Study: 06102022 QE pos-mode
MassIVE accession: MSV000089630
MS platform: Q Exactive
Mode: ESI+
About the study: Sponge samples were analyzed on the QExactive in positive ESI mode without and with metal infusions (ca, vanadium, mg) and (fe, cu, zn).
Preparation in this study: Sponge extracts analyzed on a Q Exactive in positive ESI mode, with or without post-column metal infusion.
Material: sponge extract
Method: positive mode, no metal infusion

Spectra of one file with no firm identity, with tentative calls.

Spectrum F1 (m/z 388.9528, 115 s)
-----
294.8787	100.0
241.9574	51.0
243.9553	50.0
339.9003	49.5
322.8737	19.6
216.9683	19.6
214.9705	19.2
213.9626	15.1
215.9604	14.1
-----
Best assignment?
Likely inorganic or metal-containing ion.

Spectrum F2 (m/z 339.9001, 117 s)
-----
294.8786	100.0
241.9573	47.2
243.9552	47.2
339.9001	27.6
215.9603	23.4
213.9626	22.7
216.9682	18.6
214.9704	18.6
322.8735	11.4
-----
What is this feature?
Likely inorganic or metal-containing ion.

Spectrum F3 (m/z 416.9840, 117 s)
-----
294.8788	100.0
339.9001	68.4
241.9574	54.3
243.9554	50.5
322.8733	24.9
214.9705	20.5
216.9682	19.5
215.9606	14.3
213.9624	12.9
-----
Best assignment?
Likely inorganic or metal-containing ion.

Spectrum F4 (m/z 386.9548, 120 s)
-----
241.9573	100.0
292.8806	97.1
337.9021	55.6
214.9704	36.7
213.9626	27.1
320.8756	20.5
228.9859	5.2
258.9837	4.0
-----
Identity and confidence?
Likely inorganic or metal-containing ion.

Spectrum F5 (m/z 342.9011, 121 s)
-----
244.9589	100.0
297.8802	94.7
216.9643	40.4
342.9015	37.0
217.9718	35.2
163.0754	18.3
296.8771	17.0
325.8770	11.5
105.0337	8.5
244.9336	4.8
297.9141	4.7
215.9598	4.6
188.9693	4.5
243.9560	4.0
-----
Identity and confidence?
Likely inorganic or metal-containing ion.

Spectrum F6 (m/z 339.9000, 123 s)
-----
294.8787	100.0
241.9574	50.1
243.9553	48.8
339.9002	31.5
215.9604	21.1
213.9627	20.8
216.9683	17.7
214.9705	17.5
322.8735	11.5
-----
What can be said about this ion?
Likely inorganic or metal-containing ion.

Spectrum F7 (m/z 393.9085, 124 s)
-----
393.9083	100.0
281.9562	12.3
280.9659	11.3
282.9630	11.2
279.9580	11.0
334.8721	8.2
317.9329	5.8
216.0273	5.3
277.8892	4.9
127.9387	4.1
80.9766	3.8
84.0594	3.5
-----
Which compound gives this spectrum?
Likely inorganic or metal-containing ion.

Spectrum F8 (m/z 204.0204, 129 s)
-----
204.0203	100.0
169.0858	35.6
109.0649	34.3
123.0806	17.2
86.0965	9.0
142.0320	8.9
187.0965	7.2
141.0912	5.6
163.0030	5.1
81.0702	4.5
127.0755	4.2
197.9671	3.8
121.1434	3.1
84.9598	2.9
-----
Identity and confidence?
Formula: undetermined. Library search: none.

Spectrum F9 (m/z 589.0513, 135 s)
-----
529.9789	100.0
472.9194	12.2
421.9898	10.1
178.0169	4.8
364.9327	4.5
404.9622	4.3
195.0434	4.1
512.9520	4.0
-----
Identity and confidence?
Likely inorganic or metal-containing ion.

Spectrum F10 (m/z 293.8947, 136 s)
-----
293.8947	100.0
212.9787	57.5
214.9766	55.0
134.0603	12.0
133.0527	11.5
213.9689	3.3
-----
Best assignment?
Likely inorganic or metal-containing ion.

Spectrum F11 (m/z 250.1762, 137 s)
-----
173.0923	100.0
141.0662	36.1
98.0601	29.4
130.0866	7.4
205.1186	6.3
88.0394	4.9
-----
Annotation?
Tentative composition C10H24N3O4+.
Annotated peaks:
- 205.1186 C8H17N2O4+ loss of C2H7N
- 173.0923 C7H13N2O3+ loss of C3H11NO
- 130.0866 C6H12NO2+ loss of C4H12N2O2
- 98.0601 C5H8NO+ loss of C5H16N2O3
- 88.0394 C3H6NO2+ loss of C7H18N2O2

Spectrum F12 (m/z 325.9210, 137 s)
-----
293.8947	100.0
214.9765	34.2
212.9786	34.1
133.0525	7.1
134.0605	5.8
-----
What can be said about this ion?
Likely inorganic or metal-containing ion.

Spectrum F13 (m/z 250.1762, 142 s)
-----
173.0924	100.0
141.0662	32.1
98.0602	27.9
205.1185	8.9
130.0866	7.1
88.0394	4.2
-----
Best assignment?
Tentative composition C10H24N3O4+.
Annotated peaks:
- 205.1185 C8H17N2O4+ loss of C2H7N
- 173.0924 C7H13N2O3+ loss of C3H11NO
- 130.0866 C6H12NO2+ loss of C4H12N2O2
- 98.0602 C5H8NO+ loss of C5H16N2O3
- 88.0394 C3H6NO2+ loss of C7H18N2O2

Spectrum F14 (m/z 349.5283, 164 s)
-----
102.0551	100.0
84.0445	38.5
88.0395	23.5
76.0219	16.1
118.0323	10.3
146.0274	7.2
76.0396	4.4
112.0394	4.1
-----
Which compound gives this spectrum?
Low-mass fragments fit 102.0551 C4H8NO2+, 88.0395 C3H6NO2+, 84.0445 C4H6NO+. Often a marker: 84.0445 (glutamate or glutamine fragment); isomers are possible. Formula: undetermined. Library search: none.

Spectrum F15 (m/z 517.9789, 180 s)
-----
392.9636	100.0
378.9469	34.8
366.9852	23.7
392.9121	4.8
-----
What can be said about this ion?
Likely inorganic or metal-containing ion.

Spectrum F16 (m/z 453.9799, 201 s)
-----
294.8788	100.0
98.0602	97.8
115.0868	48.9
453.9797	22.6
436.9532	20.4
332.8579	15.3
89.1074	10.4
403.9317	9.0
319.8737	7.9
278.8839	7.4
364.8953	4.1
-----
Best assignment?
Likely inorganic or metal-containing ion.
